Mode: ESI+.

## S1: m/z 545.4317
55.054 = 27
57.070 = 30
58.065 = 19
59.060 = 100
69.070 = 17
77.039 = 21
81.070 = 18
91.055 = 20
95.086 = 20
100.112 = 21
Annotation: Small ions: 100.112 C6H14N+, 95.086 C7H11+, 91.055 C7H7+, 77.039 C6H5+, 59.060 C2H7N2+, 58.065 C3H8N+, 57.070 C4H9+, 55.054 C4H7+. Possible markers: 91.055 (benzyl or tropylium). Tentative formulas, best first: C33H57N2O4+, score 0.43. RT = 800 s

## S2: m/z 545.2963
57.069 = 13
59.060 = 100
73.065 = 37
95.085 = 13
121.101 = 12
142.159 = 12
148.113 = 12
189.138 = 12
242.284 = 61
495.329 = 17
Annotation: Small ions: 148.113 C10H14N+, 142.159 C9H20N+, 121.101 C9H13+, 95.085 C7H11+, 73.065 C4H9O+, 59.060 C2H7N2+. Tentative formulas, best first: C28H41N4O7+, score 0.19. RT = 801 s

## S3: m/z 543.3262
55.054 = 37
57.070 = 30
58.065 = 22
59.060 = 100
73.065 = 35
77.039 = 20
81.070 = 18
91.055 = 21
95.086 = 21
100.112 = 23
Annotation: Small ions: 100.112 C6H14N+, 95.086 C7H11+, 91.055 C7H7+, 73.065 C4H9O+, 59.060 C2H7N2+, 58.065 C3H8N+, 57.070 C4H9+, 55.054 C4H7+. Possible markers: 91.055 (benzyl or tropylium). Tentative formulas, best first: C27H47N2O9+, score 0.16. RT = 801 s

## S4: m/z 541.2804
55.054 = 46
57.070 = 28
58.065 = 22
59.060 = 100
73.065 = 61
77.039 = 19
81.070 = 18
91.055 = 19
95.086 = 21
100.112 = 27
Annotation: Small ions: 100.112 C6H14N+, 95.086 C7H11+, 77.039 C6H5+, 73.065 C4H9O+, 59.060 C2H7N2+, 58.065 C3H8N+, 57.070 C4H9+, 55.054 C4H7+. Tentative formulas, best first: C32H37N4O4+, score 0.25. RT = 803 s

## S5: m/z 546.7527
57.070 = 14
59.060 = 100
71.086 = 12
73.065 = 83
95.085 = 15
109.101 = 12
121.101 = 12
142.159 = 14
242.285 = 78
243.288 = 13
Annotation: Small ions: 142.159 C9H20N+, 121.101 C9H13+, 109.101 C8H13+, 95.085 C7H11+, 73.065 C4H9O+, 71.086 C5H11+, 59.060 C2H7N2+, 57.070 C4H9+. RT = 803 s

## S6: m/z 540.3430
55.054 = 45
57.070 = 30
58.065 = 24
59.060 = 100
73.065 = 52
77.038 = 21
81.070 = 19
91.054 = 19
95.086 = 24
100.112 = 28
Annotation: Small ions: 100.112 C6H14N+, 95.086 C7H11+, 77.038 C6H5+, 73.065 C4H9O+, 59.060 C2H7N2+, 58.065 C3H8N+, 57.070 C4H9+, 55.054 C4H7+. Tentative formulas, best first: C31H46N3O5+, score 0.49. RT = 804 s

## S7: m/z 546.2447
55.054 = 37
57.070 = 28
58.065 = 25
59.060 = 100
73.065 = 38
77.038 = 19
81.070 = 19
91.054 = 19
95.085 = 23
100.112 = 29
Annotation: Small ions: 100.112 C6H14N+, 95.085 C7H11+, 81.070 C6H9+, 73.065 C4H9O+, 59.060 C2H7N2+, 58.065 C3H8N+, 57.070 C4H9+, 55.054 C4H7+. RT = 804 s

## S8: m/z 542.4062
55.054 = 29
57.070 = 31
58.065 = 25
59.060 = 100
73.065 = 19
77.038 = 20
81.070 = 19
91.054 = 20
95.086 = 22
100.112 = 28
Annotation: Small ions: 100.112 C6H14N+, 95.086 C7H11+, 91.054 C7H7+, 77.038 C6H5+, 59.060 C2H7N2+, 58.065 C3H8N+, 57.070 C4H9+, 55.054 C4H7+. Possible markers: 91.054 (benzyl or tropylium). Tentative formulas, best first: C31H52N5O3+, score 0.17. RT = 805 s

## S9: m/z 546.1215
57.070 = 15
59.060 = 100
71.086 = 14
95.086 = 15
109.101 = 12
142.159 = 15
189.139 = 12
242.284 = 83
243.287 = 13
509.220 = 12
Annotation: Small ions: 142.159 C9H20N+, 109.101 C8H13+, 95.086 C7H11+, 71.086 C5H11+, 59.060 C2H7N2+, 57.070 C4H9+. RT = 806 s

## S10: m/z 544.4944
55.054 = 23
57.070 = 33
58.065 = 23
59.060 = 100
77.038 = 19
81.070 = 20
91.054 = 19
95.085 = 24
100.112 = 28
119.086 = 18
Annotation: Small ions: 100.112 C6H14N+, 95.085 C7H11+, 91.054 C7H7+, 81.070 C6H9+, 59.060 C2H7N2+, 58.065 C3H8N+, 57.070 C4H9+, 55.054 C4H7+. Possible markers: 91.054 (benzyl or tropylium). RT = 807 s

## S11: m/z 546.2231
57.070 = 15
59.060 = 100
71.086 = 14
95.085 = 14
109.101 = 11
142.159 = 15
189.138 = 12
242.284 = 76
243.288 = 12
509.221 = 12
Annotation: Small ions: 142.159 C9H20N+, 109.101 C8H13+, 95.085 C7H11+, 71.086 C5H11+, 59.060 C2H7N2+, 57.070 C4H9+. RT = 807 s

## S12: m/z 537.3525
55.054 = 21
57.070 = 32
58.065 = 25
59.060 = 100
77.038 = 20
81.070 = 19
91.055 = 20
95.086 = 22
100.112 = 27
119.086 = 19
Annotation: Small ions: 100.112 C6H14N+, 95.086 C7H11+, 91.055 C7H7+, 77.038 C6H5+, 59.060 C2H7N2+, 58.065 C3H8N+, 57.070 C4H9+, 55.054 C4H7+. Possible markers: 91.055 (benzyl or tropylium). Tentative formulas, best first: C29H49N2O7+, score 0.62. RT = 807 s

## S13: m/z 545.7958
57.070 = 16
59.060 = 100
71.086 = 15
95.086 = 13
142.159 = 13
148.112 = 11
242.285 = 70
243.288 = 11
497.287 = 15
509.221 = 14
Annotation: Small ions: 148.112 C10H14N+, 142.159 C9H20N+, 95.086 C7H11+, 71.086 C5H11+, 59.060 C2H7N2+, 57.070 C4H9+. RT = 808 s

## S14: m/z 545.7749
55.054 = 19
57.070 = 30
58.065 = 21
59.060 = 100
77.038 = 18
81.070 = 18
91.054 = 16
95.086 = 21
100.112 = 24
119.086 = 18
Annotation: Small ions: 100.112 C6H14N+, 95.086 C7H11+, 81.070 C6H9+, 77.038 C6H5+, 59.060 C2H7N2+, 58.065 C3H8N+, 57.070 C4H9+, 55.054 C4H7+. RT = 808 s

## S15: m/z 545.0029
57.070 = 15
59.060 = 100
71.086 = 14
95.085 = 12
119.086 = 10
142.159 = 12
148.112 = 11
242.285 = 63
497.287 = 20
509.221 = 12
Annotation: Small ions: 148.112 C10H14N+, 142.159 C9H20N+, 119.086 C9H11+, 95.085 C7H11+, 71.086 C5H11+, 59.060 C2H7N2+, 57.070 C4H9+. RT = 809 s

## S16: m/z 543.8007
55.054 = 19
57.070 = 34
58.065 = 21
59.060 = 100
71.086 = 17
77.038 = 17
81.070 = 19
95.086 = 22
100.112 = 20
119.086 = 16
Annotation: Small ions: 100.112 C6H14N+, 95.086 C7H11+, 81.070 C6H9+, 77.038 C6H5+, 59.060 C2H7N2+, 58.065 C3H8N+, 57.070 C4H9+, 55.054 C4H7+. RT = 810 s

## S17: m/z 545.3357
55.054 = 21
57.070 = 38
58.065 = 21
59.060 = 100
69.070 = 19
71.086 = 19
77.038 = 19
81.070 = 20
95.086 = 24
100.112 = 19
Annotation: Small ions: 95.086 C7H11+, 81.070 C6H9+, 77.038 C6H5+, 71.086 C5H11+, 59.060 C2H7N2+, 58.065 C3H8N+, 57.070 C4H9+, 55.054 C4H7+. RT = 810 s

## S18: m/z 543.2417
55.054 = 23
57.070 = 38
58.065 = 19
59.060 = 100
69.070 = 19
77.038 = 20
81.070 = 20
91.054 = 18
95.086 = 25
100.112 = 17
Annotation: Small ions: 95.086 C7H11+, 81.070 C6H9+, 77.038 C6H5+, 69.070 C5H9+, 59.060 C2H7N2+, 58.065 C3H8N+, 57.070 C4H9+, 55.054 C4H7+. Tentative formulas, best first: C31H35N4O3S+, score 0.10. RT = 811 s

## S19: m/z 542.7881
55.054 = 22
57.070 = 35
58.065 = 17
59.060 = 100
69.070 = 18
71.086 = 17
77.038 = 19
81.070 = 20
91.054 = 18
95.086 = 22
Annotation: Small ions: 95.086 C7H11+, 91.054 C7H7+, 81.070 C6H9+, 77.038 C6H5+, 69.070 C5H9+, 59.060 C2H7N2+, 57.070 C4H9+, 55.054 C4H7+. Possible markers: 91.054 (benzyl or tropylium). RT = 812 s

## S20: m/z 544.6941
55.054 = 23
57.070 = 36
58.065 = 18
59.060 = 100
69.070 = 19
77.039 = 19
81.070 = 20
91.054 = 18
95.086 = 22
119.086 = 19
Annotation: Small ions: 119.086 C9H11+, 95.086 C7H11+, 81.070 C6H9+, 77.039 C6H5+, 69.070 C5H9+, 59.060 C2H7N2+, 57.070 C4H9+, 55.054 C4H7+. RT = 813 s

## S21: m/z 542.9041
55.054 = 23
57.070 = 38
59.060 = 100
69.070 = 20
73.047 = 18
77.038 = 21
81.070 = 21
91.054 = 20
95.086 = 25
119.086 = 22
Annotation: Small ions: 119.086 C9H11+, 95.086 C7H11+, 81.070 C6H9+, 77.038 C6H5+, 69.070 C5H9+, 59.060 C2H7N2+, 57.070 C4H9+, 55.054 C4H7+. RT = 814 s

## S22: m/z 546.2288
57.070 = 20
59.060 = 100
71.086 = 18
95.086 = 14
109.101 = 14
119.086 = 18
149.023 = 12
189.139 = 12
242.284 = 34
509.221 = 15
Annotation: Small ions: 119.086 C9H11+, 109.101 C8H13+, 95.086 C7H11+, 71.086 C5H11+, 59.060 C2H7N2+, 57.070 C4H9+. Tentative formulas, best first: C23H36N3O12+, score 0.65. If right, neutral C23H35N3O12, [M+H]+. RT = 814 s

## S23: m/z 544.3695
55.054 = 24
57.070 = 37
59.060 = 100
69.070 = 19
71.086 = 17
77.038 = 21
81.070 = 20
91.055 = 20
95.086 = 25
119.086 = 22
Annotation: Small ions: 119.086 C9H11+, 95.086 C7H11+, 91.055 C7H7+, 81.070 C6H9+, 77.038 C6H5+, 59.060 C2H7N2+, 57.070 C4H9+, 55.054 C4H7+. Possible markers: 91.055 (benzyl or tropylium). RT = 814 s

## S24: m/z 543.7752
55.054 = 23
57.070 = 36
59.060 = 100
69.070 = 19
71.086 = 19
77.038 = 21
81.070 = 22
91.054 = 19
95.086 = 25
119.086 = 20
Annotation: Small ions: 119.086 C9H11+, 95.086 C7H11+, 81.070 C6H9+, 77.038 C6H5+, 69.070 C5H9+, 59.060 C2H7N2+, 57.070 C4H9+, 55.054 C4H7+. RT = 815 s

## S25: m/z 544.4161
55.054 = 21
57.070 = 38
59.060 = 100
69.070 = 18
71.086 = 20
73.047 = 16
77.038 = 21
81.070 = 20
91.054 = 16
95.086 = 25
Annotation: Small ions: 95.086 C7H11+, 81.070 C6H9+, 77.038 C6H5+, 71.086 C5H11+, 69.070 C5H9+, 59.060 C2H7N2+, 57.070 C4H9+, 55.054 C4H7+. RT = 817 s

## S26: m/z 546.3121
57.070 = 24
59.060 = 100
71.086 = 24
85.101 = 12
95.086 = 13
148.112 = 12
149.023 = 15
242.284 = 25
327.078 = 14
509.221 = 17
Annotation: Small ions: 148.112 C10H14N+, 95.086 C7H11+, 85.101 C6H13+, 71.086 C5H11+, 59.060 C2H7N2+, 57.070 C4H9+. RT = 818 s

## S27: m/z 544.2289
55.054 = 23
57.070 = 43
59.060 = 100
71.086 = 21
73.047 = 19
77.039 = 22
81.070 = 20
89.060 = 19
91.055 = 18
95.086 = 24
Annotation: Small ions: 95.086 C7H11+, 89.060 C4H9O2+, 81.070 C6H9+, 77.039 C6H5+, 71.086 C5H11+, 59.060 C2H7N2+, 57.070 C4H9+, 55.054 C4H7+. Possible markers: 89.060 (polyethylene glycol unit). Tentative formulas, best first: C27H34N3O9+, score 0.17. RT = 819 s

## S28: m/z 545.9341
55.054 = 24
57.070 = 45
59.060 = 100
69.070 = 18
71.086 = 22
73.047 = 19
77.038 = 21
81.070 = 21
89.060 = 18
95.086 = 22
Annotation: Small ions: 95.086 C7H11+, 81.070 C6H9+, 77.038 C6H5+, 71.086 C5H11+, 69.070 C5H9+, 59.060 C2H7N2+, 57.070 C4H9+, 55.054 C4H7+. RT = 820 s

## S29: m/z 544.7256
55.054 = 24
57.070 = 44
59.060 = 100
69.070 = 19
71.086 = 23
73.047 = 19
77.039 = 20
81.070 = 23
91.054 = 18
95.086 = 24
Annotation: Small ions: 95.086 C7H11+, 81.070 C6H9+, 77.039 C6H5+, 71.086 C5H11+, 69.070 C5H9+, 59.060 C2H7N2+, 57.070 C4H9+, 55.054 C4H7+. RT = 821 s

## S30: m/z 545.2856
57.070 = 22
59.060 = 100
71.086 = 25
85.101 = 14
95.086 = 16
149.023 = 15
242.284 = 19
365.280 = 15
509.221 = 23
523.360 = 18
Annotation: Small ions: 95.086 C7H11+, 85.101 C6H13+, 71.086 C5H11+, 59.060 C2H7N2+, 57.070 C4H9+. Tentative formulas, best first: C29H41N2O8+, score 0.25. RT = 822 s

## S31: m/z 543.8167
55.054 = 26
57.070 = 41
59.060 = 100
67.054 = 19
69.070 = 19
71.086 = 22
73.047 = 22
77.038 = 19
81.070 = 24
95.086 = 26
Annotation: Small ions: 95.086 C7H11+, 81.070 C6H9+, 77.038 C6H5+, 71.086 C5H11+, 69.070 C5H9+, 59.060 C2H7N2+, 57.070 C4H9+, 55.054 C4H7+. RT = 822 s

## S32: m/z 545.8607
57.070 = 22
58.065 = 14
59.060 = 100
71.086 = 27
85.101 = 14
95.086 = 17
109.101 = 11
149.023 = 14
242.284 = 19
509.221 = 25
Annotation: Small ions: 109.101 C8H13+, 95.086 C7H11+, 85.101 C6H13+, 71.086 C5H11+, 59.060 C2H7N2+, 58.065 C3H8N+, 57.070 C4H9+. RT = 823 s

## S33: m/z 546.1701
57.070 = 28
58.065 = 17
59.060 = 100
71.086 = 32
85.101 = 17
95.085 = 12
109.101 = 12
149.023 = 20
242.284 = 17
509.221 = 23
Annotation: Small ions: 109.101 C8H13+, 95.085 C7H11+, 85.101 C6H13+, 71.086 C5H11+, 59.060 C2H7N2+, 58.065 C3H8N+, 57.070 C4H9+. RT = 825 s

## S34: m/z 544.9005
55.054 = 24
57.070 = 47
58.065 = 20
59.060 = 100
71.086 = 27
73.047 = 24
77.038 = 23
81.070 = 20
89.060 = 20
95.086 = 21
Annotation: Small ions: 95.086 C7H11+, 89.060 C4H9O2+, 81.070 C6H9+, 77.038 C6H5+, 71.086 C5H11+, 59.060 C2H7N2+, 57.070 C4H9+, 55.054 C4H7+. Possible markers: 89.060 (polyethylene glycol unit). RT = 825 s

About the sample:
Source given for the study: Water
Method: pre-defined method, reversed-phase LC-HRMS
Material: drinking water passive sampler extract
